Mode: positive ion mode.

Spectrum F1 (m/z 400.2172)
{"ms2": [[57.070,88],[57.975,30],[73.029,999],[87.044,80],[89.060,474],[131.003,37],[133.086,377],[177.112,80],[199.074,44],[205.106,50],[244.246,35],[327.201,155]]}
Tentative composition C16H34NO10+. Elutes at 6.4 min.
Annotated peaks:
  327.201 C14H31O8+ (loss of C2H3NO2)
  205.106 C9H17O5+
  177.112 C8H17O4+
  133.086 C6H13O3+
  89.060 C4H9O2+
  87.044 C4H7O2+
  73.029 C3H5O2+
  57.070 C4H9+
Ranked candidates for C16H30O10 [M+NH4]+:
  O=C(O)CCOCCOCCOCCOCCOCCOCCC(=O)O, p=0.38
  O=COCCOCCOCCOCCOCCOCCOCCOC=O (in silico), p=0.03
  none of these, p=0.59

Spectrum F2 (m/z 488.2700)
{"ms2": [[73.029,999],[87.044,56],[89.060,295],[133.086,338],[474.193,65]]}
Tentative composition C20H42NO12+. Elutes at 6.4 min.
Annotated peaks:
  133.086 C6H13O3+
  89.060 C4H9O2+
  87.044 C4H7O2+
  73.029 C3H5O2+
Ranked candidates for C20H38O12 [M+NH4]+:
  O=COCCOCCOCCOCCOCCOCCOCCOCCOCCOC=O (in silico), p=0.12
  O=C(O)CCOCCOCCOCCOCCOCCOCCOCCOCCC(=O)O, p=0.07
  none of these, p=0.81

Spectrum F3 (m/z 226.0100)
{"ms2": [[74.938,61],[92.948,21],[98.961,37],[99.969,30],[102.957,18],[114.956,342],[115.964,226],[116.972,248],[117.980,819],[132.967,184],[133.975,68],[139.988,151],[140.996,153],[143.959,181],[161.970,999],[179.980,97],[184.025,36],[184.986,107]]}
Likely inorganic or metal-containing ion. Elutes at 6.5 min.

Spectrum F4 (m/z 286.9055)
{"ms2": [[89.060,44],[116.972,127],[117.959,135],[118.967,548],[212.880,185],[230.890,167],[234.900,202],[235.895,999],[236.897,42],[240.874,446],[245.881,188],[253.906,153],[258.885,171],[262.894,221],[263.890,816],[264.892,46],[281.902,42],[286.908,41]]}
Likely inorganic or metal-containing ion. Elutes at 6.5 min.

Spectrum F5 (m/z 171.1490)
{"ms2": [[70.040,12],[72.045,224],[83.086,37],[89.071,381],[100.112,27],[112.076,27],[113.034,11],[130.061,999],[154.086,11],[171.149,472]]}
Likely formula C9H18N2O ([M+H]+, ion C9H19N2O+). Elutes at 6.6 min.

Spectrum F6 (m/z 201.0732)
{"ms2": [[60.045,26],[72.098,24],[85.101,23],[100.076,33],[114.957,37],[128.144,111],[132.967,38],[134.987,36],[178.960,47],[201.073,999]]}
Small ions: 60.045 C2H6NO+. No formula scored well. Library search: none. Elutes at 6.4 min.

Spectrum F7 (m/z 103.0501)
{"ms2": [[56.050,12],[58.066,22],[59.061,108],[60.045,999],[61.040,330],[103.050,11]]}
[M+H]+ of C3H6N2O2, probably Acetylurea, CC(=O)NC(N)=O. Elutes at 6.5 min.
Annotated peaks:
  103.050 precursor
  60.045 C2H6NO+ (loss of HNCO)
  59.061 C2H7N2+ (loss of CO2)
Ranked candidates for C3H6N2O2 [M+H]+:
  Acetylurea, CC(=O)NC(N)=O, p=0.80
  none of these, p=0.20

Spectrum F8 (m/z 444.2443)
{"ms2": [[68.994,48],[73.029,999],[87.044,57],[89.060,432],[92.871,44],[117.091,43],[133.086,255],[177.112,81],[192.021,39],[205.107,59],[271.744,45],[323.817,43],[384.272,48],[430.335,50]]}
Likely formula C18H34O11 ([M+NH4]+, ion C18H38NO11+). Class: Carboxylic acids and derivatives. Elutes at 6.3 min.
Annotated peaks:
  205.107 C9H17O5+
  177.112 C8H17O4+
  133.086 C6H13O3+
  117.091 C6H13O2+
  89.060 C4H9O2+
  87.044 C4H7O2+
  73.029 C3H5O2+
Ranked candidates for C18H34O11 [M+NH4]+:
  O=C(O)CCOCCOCCOCCOCCOCCOCCOCCC(=O)O, p=0.15
  O=COCCOCCOCCOCCOCCOCCOCCOCCOC=O (in silico), p=0.14
  none of these, p=0.71

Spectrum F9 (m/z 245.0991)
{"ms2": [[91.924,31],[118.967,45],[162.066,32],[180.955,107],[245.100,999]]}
Tentative composition C9H18NaO6+. This ion alone may not settle the call. Elutes at 6.4 min.

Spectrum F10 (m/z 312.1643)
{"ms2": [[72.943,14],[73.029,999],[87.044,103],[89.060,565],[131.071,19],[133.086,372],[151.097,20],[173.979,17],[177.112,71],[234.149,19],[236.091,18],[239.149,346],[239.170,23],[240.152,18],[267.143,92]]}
Likely formula C12H22O8 ([M+NH4]+, ion C12H26NO8+). Class: Carboxylic acids and derivatives. Elutes at 6.3 min.
Annotated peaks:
  267.143 C11H23O7+ (loss of CH3NO)
  239.149 C10H23O6+ (loss of C2H3NO2)
  177.112 C8H17O4+
  133.086 C6H13O3+
  89.060 C4H9O2+
  87.044 C4H7O2+
  73.029 C3H5O2+
Ranked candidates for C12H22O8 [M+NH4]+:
  O=COCCOCCOCCOCCOCCOC=O (in silico), p=0.18
  none of these, p=0.82

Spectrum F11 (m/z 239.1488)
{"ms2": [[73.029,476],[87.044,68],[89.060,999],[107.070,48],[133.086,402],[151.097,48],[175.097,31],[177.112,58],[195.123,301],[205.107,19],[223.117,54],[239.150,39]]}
[M+H]+ of C10H22O6, probably pentaethylene glycol, OCCOCCOCCOCCOCCO. Class: Organooxygen compounds. Elutes at 6.3 min.
Annotated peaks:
  239.150 precursor
  223.117 C9H19O6+ (loss of CH4)
  195.123 C8H19O5+ (loss of C2H4O)
  177.112 C8H17O4+ (loss of C2H6O2)
  151.097 C6H15O4+ (loss of C4H8O2)
  133.086 C6H13O3+
  107.070 C4H11O3+
  89.060 C4H9O2+
  87.044 C4H7O2+
  73.029 C3H5O2+
Ranked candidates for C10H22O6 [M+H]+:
  pentaethylene glycol, OCCOCCOCCOCCOCCO, p=0.88
  none of these, p=0.12

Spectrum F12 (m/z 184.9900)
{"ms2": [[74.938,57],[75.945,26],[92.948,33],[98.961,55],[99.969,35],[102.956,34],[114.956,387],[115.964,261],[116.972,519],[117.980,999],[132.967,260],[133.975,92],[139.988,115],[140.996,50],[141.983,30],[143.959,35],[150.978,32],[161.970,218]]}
Likely inorganic or metal-containing ion. Elutes at 6.5 min.

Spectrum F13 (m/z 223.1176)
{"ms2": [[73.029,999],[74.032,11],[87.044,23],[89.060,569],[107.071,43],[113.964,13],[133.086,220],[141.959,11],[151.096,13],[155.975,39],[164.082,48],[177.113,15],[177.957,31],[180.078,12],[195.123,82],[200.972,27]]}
Tentatively 2-[2-[2-(2-hydroxyethoxy)ethoxy]ethoxy]ethyl formate, O=COCCOCCOCCOCCO (C9H18O6, [M+H]+). Class: Carboxylic acids and derivatives. Elutes at 6.5 min.
Annotated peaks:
  195.123 C8H19O5+ (loss of CO)
  133.086 C6H13O3+ (loss of C3H6O3)
  107.071 C4H11O3+
  89.060 C4H9O2+
  73.029 C3H5O2+
Ranked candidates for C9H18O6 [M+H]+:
  2-[2-[2-(2-hydroxyethoxy)ethoxy]ethoxy]ethyl formate, O=COCCOCCOCCOCCO, p=0.54
  none of these, p=0.46

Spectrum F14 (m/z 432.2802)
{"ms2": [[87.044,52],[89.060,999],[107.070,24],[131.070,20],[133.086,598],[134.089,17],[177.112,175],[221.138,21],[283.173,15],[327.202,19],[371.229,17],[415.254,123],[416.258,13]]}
[M+NH4]+ of C18H38O10, probably Nonaethylene glycol, OCCOCCOCCOCCOCCOCCOCCOCCOCCO. Class: Organooxygen compounds. Elutes at 6.4 min.
Annotated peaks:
  415.254 C18H39O10+ (loss of NH3)
  177.112 C8H17O4+
  133.086 C6H13O3+
  89.060 C4H9O2+
  87.044 C4H7O2+
Ranked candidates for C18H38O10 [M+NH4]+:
  Nonaethylene glycol, OCCOCCOCCOCCOCCOCCOCCOCCOCCO, p=0.88
  none of these, p=0.12

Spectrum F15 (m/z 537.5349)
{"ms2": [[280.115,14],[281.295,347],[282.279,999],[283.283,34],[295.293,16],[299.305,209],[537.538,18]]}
Likely N-[2-(hexadecanoylamino)ethyl]hexadecanamide, CCCCCCCCCCCCCCCC(=O)NCCNC(=O)CCCCCCCCCCCCCCC or a close isomer (C34H68N2O2, [M+H]+). Class: Fatty Acyls. Elutes at 6.5 min.
Annotated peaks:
  537.538 precursor
  299.305 C18H39N2O+
  282.279 C18H36NO+
  281.295 C18H37N2+
Ranked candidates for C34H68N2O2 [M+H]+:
  N-[2-(hexadecanoylamino)ethyl]hexadecanamide, CCCCCCCCCCCCCCCC(=O)NCCNC(=O)CCCCCCCCCCCCCCC, p=0.73
  2-hexyl-N-[2-(2-hexyldecanoylamino)ethyl]decanamide, CCCCCCCCC(CCCCCC)C(=O)NCCNC(=O)C(CCCCCC)CCCCCCCC, p=0.04
  none of these, p=0.23

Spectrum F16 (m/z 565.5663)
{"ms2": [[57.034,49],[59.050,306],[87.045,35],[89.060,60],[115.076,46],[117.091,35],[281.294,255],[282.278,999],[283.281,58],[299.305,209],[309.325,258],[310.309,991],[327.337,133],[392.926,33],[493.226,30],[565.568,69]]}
Likely N-[2-(hexadecanoylamino)ethyl]octadecanamide, CCCCCCCCCCCCCCCCCC(=O)NCCNC(=O)CCCCCCCCCCCCCCC or a close isomer (C36H72N2O2, [M+H]+). Class: Fatty Acyls. Elutes at 6.6 min.
Annotated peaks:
  565.568 precursor
  327.337 C20H43N2O+
  310.309 C20H40NO+
  309.325 C20H41N2+
  299.305 C18H39N2O+
  282.278 C18H36NO+
  281.294 C18H37N2+
  115.076 C6H11O2+
  59.050 C3H7O+
  57.034 C3H5O+
Ranked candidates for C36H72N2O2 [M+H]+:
  N-[2-(hexadecanoylamino)ethyl]octadecanamide, CCCCCCCCCCCCCCCCCC(=O)NCCNC(=O)CCCCCCCCCCCCCCC, p=0.78
  none of these, p=0.22

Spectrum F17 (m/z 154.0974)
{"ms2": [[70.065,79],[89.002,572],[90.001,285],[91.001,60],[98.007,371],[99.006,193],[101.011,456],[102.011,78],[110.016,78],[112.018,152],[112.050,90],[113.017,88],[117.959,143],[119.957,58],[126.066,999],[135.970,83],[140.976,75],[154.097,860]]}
Likely formula C7H11N3O ([M+H]+, ion C7H12N3O+). Much of the strong signal is not assigned to this ion. Elutes at 6.6 min.

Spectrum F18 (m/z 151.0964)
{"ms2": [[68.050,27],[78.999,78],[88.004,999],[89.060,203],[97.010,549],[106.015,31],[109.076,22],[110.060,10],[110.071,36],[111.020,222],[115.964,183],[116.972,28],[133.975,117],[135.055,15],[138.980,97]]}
The ion is C6H15O4+. Much of the strong signal is not assigned to this ion. Elutes at 6.3 min.

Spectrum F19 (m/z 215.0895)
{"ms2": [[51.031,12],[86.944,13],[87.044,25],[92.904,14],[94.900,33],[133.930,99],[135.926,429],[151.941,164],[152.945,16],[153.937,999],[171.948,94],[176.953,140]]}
Likely inorganic or metal-containing ion. A better scan would help confirm this. Elutes at 6.3 min.

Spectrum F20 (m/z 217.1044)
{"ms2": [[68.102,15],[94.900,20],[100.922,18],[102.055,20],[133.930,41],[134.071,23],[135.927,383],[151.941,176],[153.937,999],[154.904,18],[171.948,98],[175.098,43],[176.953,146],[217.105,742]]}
Likely inorganic or metal-containing ion. Elutes at 6.6 min.

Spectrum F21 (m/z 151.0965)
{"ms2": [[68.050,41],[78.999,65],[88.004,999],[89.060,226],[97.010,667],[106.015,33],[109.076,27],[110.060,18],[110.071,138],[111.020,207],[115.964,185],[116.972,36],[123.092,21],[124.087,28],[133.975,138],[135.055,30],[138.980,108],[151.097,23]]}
The ion is C6H15O4+. Much of the strong signal is not assigned to this ion. Elutes at 6.6 min.

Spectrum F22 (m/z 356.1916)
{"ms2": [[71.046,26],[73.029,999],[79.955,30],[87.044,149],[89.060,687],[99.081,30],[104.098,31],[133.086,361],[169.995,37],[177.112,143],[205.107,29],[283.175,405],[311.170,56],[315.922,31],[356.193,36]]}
Likely formula C14H26O9 ([M+NH4]+, ion C14H30NO9+). Elutes at 6.5 min.
Annotated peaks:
  356.193 precursor
  311.170 C13H27O8+ (loss of CH3NO)
  283.175 C12H27O7+ (loss of C2H3NO2)
  177.112 C8H17O4+
  133.086 C6H13O3+
  89.060 C4H9O2+
  87.044 C4H7O2+
  73.029 C3H5O2+
Ranked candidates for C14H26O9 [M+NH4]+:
  O=C(O)CCOCCOCCOCCOCCOCCC(=O)O, p=0.34
  O=COCCOCCOCCOCCOCCOCCOC=O (in silico), p=0.06
  none of these, p=0.60

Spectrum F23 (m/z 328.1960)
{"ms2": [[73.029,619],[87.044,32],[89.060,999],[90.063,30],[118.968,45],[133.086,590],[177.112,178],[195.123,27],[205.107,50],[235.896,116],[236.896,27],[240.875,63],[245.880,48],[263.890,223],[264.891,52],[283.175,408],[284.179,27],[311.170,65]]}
[M+NH4]+ of C13H26O8, probably O=COCCOCCOCCOCCOCCOCCO. Class: Carboxylic acids and derivatives. Elutes at 6.3 min.
Annotated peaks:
  311.170 C13H27O8+ (loss of NH3)
  283.175 C12H27O7+ (loss of CH3NO)
  177.112 C8H17O4+
  133.086 C6H13O3+
  89.060 C4H9O2+
  73.029 C3H5O2+
Ranked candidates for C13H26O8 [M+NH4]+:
  O=COCCOCCOCCOCCOCCOCCO, p=0.75
  none of these, p=0.25

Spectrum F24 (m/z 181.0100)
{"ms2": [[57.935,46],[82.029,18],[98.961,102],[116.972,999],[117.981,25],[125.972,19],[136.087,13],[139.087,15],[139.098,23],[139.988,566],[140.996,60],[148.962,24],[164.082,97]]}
Likely inorganic or metal-containing ion. A better scan would help confirm this. Elutes at 6.6 min.

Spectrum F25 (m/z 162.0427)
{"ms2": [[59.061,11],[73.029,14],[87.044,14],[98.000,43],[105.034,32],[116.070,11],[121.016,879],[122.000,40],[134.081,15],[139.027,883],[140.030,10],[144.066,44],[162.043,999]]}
Likely calcium adduct ion: CaC2H10N4O2+. Elutes at 6.5 min.

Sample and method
Source given for the study: environmental samples
Acquired on: Q Exactive
Preparation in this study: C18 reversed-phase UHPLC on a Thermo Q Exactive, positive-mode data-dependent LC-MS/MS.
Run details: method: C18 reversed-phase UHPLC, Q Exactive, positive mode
Study: EMP 500 Metabolomics
Repository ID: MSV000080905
